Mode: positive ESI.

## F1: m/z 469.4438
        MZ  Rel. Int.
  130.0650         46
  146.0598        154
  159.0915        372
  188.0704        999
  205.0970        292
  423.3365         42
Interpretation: Ion formula probably C29H58NO3+. The selected precursor is its M+1 isotope peak. Retention time: 8.1 min.

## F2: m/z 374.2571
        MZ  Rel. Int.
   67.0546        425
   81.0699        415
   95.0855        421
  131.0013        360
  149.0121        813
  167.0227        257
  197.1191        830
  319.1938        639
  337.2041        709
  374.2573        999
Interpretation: Low-mass fragments fit 95.0855 C7H11+, 81.0699 C6H9+, 67.0546 C5H7+. No formula scored well. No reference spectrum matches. Retention time: 7.5 min.

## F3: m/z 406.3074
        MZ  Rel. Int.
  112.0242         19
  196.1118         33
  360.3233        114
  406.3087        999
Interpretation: The ion is C26H41NNaO+. Another ion of the same compound would help confirm this. Retention time: 8.5 min.

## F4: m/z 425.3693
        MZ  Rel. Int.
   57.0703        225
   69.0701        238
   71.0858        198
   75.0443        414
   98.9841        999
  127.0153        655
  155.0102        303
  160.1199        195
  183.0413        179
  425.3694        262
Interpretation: Low-mass fragments fit 75.0443 C3H7O2+, 71.0858 C5H11+, 69.0701 C5H9+, 57.0703 C4H9+. No formula scored well. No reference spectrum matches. Retention time: 7.6 min.

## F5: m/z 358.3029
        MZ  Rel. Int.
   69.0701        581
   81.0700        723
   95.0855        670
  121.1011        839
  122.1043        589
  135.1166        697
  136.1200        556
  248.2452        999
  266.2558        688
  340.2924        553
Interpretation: Ion formula probably C21H41O4+. The selected precursor is its M+1 isotope peak. Estimated probability 0.84. Retention time: 7.9 min.

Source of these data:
Source given for the study: environmental samples
Instrument: Q Exactive
Method: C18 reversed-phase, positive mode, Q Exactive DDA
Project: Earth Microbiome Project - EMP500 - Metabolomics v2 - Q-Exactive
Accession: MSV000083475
